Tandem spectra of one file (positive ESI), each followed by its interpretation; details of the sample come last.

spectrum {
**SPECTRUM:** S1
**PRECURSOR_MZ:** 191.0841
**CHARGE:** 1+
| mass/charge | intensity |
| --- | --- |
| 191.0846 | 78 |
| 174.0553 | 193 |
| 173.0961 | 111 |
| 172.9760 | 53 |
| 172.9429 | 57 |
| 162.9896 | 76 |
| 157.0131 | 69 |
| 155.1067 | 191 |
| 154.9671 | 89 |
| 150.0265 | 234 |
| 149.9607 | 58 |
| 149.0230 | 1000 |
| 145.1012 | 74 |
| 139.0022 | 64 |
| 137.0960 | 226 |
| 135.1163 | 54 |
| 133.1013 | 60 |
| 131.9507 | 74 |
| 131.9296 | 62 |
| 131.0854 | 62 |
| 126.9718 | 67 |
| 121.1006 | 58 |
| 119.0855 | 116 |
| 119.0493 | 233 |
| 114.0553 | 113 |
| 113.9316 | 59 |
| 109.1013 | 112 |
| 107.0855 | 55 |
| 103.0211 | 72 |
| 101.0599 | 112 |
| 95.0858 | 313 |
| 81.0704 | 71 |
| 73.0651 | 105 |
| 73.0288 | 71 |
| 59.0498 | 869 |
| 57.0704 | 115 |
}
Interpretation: Tentative composition C7H15N2O2S+. The call may need more than this one scan. RT = 409 s

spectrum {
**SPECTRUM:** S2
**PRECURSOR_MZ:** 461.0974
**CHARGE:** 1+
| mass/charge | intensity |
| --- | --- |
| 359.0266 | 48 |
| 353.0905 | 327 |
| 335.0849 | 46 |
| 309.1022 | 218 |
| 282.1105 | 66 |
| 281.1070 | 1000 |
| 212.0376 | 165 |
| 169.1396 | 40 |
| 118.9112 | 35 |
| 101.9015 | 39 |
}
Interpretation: Candidate ion formulas, none certain: C14H26N2O11PS+ (78% of fragment height). RT = 409 s

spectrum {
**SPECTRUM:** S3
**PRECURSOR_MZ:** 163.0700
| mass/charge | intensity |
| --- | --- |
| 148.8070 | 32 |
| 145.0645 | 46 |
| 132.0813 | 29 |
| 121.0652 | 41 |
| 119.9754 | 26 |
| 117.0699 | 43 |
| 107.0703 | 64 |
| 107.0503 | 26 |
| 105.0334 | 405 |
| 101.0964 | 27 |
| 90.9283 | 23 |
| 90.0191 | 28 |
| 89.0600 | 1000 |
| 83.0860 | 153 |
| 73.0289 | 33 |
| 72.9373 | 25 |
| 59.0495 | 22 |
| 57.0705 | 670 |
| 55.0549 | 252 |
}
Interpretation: Small ions: 107.0703 C4H11O3+, 89.0600 C4H9O2+. RT = 411 s

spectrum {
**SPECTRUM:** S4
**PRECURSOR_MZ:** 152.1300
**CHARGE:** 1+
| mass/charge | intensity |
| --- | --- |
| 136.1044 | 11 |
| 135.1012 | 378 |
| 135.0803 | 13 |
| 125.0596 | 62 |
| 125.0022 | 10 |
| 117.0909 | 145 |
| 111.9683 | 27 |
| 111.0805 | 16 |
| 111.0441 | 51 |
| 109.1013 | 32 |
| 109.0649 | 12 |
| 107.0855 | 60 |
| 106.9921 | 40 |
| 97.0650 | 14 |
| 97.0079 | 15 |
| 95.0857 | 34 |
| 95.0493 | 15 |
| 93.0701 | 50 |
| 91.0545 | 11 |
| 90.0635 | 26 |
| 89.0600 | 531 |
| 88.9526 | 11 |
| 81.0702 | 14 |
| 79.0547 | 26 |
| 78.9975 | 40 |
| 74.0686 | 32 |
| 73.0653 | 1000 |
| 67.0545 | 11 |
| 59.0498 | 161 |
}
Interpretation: Small ions: 107.0855 C8H11+, 93.0701 C7H9+. RT = 411 s

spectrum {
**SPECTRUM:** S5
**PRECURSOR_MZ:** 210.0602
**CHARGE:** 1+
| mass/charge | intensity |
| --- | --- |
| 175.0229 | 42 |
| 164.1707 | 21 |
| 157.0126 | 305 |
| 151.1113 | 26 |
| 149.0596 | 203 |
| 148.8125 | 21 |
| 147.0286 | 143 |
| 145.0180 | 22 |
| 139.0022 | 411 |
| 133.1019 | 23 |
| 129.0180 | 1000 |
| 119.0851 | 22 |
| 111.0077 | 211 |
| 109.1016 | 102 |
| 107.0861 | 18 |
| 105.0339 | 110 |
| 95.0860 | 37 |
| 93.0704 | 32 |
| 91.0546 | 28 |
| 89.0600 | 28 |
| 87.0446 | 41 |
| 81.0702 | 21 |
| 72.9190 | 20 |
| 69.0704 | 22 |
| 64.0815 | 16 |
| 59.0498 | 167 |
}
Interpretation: Likely Citric acid, O=C(O)CC(O)(CC(=O)O)C(=O)O (C6H8O7, [M+NH4]+). Likely class: Carboxylic acids and derivatives. (p = 0.84). RT = 412 s.
Chance of each structure for C6H8O7 [M+NH4]+: Citric acid, O=C(O)CC(O)(CC(=O)O)C(=O)O: 0.84; not listed: 0.16
Fragment ions: 59.0498 C3H7O+; 87.0446 C4H7O2+; 111.0077 C5H3O3+; 129.0180 C5H5O4+; 147.0286 C5H7O5+; 157.0126 C6H5O5+; 175.0229 C6H7O6+

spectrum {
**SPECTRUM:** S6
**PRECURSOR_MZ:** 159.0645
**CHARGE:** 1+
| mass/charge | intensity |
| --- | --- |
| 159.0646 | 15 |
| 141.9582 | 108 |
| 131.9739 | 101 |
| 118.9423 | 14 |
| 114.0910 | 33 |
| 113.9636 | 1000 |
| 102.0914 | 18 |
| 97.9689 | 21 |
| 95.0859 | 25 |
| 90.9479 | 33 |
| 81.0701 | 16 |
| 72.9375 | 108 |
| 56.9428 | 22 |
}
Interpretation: The ion is C7H11O4+. Possibly formed in the source. Much of the strong signal is not assigned to this ion. RT = 413 s

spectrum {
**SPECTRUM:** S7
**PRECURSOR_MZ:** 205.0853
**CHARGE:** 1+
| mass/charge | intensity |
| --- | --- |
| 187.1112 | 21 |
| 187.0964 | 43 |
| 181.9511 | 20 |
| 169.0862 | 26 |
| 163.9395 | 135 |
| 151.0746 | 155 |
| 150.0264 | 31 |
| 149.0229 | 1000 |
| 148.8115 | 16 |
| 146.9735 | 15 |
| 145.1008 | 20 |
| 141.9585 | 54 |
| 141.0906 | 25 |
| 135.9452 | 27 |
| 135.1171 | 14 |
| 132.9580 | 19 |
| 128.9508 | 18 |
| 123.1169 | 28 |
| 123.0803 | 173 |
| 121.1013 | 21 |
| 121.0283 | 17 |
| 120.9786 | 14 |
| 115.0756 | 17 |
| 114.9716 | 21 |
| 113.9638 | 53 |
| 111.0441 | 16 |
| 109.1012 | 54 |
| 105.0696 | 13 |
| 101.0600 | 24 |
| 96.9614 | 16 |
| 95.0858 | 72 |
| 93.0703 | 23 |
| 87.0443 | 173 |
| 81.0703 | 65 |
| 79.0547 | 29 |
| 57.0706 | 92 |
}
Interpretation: Tentatively Monobutyl phthalate, CCCCOC(=O)c1ccccc1C(=O)O (C12H14O4, [M+H-H2O]+). (p = 0.61). RT = 414 s.
Chance of each structure for C12H14O4 [M+H-H2O]+: Monobutyl phthalate, CCCCOC(=O)c1ccccc1C(=O)O: 0.61; not listed: 0.39
Fragment ions: 57.0706 C4H9+; 81.0703 C6H9+; 87.0443 C4H7O2+; 123.0803 C8H11O+; 149.0229 C8H5O3+; 151.0746 C9H11O2+

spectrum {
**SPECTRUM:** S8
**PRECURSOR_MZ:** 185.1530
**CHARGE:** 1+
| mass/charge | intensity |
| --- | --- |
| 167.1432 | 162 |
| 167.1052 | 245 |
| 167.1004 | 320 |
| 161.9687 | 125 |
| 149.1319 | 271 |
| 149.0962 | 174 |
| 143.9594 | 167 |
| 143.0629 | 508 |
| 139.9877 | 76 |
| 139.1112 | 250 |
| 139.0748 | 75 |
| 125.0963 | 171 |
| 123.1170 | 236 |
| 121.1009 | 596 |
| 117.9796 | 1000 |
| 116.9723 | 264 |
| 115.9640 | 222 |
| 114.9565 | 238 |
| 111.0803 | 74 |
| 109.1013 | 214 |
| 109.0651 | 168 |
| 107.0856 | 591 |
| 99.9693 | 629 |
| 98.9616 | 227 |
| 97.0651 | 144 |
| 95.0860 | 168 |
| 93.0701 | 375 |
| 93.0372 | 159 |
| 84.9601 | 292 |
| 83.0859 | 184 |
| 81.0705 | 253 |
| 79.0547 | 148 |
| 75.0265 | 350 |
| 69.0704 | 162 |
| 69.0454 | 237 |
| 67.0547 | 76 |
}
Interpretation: Likely formula C11H20O2 ([M+H]+, ion C11H21O2+). Much of the strong signal is not assigned to this ion. RT = 415 s

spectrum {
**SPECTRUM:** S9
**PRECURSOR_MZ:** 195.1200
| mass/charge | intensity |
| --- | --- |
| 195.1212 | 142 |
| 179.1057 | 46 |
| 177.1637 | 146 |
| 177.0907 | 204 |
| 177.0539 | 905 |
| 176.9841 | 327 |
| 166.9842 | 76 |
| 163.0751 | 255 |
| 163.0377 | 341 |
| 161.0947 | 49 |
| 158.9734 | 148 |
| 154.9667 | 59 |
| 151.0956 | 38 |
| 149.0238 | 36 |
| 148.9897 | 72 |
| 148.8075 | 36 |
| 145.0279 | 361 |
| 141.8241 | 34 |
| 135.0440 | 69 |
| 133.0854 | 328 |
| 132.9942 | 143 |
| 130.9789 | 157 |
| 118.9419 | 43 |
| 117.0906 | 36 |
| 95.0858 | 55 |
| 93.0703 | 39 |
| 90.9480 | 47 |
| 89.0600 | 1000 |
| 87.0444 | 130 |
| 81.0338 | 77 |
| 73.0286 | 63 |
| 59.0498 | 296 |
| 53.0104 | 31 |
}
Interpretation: Small ions: 95.0858 C7H11+. RT = 415 s

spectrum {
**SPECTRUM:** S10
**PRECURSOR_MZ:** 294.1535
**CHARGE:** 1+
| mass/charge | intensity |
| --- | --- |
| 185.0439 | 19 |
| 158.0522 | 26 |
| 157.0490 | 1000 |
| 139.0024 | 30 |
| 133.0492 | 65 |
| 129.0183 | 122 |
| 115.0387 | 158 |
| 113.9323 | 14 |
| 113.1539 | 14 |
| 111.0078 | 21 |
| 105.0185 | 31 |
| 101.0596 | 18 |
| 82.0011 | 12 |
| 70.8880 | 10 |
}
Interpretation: Likely Triethyl citrate, CCOC(=O)CC(O)(CC(=O)OCC)C(=O)OCC (C12H20O7, [M+NH4]+). Likely class: Carboxylic acids and derivatives. (p = 0.88). RT = 416 s.
Chance of each structure for C12H20O7 [M+NH4]+: Triethyl citrate, CCOC(=O)CC(O)(CC(=O)OCC)C(=O)OCC: 0.88; not listed: 0.12
Fragment ions: 115.0387 C5H7O3+; 129.0183 C5H5O4+; 133.0492 C5H9O4+; 157.0490 C7H9O4+

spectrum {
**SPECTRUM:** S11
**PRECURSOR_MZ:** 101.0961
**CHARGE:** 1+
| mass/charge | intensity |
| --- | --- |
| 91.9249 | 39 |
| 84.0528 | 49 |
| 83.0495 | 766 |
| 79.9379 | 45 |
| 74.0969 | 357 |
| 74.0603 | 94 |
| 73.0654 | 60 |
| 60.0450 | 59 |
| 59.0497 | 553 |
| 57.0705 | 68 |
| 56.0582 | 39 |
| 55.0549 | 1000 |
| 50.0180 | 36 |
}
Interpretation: Likely formula C6H12O ([M+H]+, ion C6H13O+). (p = 0.72). RT = 416 s.
Chance of each structure for C6H12O [M+H]+: Methyl isobutyl ketone, CC(=O)CC(C)C: 0.46; not listed: 0.54
Fragment ions: 55.0549 C4H7+; 57.0705 C4H9+; 59.0497 C3H7O+; 73.0654 C4H9O+

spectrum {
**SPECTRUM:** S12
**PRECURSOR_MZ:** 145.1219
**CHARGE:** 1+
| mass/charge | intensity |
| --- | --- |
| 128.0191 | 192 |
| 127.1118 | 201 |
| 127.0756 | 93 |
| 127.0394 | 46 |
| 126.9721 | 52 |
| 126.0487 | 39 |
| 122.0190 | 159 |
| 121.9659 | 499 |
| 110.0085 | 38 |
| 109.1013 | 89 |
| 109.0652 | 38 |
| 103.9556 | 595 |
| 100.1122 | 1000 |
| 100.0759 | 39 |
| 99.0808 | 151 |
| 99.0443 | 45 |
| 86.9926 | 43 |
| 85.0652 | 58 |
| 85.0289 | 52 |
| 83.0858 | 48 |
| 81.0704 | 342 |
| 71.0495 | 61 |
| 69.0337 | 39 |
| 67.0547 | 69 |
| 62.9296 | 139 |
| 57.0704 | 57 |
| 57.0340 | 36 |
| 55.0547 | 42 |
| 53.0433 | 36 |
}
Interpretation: Likely formula C8H16O2 ([M+H]+, ion C8H17O2+). Much of the strong signal is not assigned to this ion. RT = 416 s

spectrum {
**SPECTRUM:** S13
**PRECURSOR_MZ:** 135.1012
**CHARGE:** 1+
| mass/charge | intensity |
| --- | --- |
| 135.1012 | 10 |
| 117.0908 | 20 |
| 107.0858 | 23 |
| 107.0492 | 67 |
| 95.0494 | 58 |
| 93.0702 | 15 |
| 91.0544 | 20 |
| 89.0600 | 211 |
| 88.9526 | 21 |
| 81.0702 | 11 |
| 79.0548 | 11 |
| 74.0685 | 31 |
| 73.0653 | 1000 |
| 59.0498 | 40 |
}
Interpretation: Likely 2-(2-Ethoxyethoxy)ethanol, CCOCCOCCO (C6H14O3, [M+H]+). Likely class: Organooxygen compounds. (p = 0.80). RT = 417 s.
Chance of each structure for C6H14O3 [M+H]+: 2-(2-Ethoxyethoxy)ethanol, CCOCCOCCO: 0.80; not listed: 0.20
Fragment ions: 59.0498 C3H7O+; 73.0653 C4H9O+ (piece *CCOCC); 89.0600 C4H9O2+; 135.1012 C6H15O3+ precursor

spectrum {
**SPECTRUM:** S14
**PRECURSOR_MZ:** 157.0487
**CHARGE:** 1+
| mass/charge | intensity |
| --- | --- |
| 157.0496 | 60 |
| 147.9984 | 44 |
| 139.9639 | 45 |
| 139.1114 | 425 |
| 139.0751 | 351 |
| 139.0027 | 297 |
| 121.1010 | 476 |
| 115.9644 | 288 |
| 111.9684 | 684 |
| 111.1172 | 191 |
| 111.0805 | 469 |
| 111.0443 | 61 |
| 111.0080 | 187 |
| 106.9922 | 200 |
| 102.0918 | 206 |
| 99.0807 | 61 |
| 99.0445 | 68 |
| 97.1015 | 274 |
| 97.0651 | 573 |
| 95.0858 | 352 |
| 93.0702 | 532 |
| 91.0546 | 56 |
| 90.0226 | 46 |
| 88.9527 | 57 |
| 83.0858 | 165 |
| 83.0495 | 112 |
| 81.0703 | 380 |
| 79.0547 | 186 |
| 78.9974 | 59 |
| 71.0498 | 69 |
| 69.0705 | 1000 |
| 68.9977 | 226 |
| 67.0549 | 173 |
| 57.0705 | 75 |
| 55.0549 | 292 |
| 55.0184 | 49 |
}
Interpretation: Tentative composition C7H9O4+. Possibly formed in the source. Much of the strong signal is not assigned to this ion. RT = 417 s

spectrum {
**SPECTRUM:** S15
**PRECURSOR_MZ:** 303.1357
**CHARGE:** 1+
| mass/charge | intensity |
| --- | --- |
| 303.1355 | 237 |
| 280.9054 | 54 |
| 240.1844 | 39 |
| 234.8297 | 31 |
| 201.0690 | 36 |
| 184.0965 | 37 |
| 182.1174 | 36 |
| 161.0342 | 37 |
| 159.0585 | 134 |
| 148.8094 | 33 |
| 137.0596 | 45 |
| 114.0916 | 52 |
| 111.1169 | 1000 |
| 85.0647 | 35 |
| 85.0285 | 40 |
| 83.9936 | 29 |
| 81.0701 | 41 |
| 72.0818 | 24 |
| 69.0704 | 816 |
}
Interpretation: Candidate ion formulas, none certain: C13H23N2O4S+ (78% of fragment height). Top candidate: [M+H]+ of C13H22N2O4S. Under C13H23N2O4S+: fragments: 159.0585 C6H11N2OS+, 137.0596 C8H9O2+, 114.0916 C6H12NO+, 111.1169 C8H15+, 85.0285 C4H5O2+, 81.0701 C6H9+, 69.0704 C5H9+. RT = 418 s

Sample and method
Organisms in the study include: Bacteria, Fungi
Mass spectrometer: Q Exactive Plus
Setting: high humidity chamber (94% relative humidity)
Material: building material coupon swab
Study: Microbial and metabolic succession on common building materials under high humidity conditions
Keywords: metabolomics, built environment
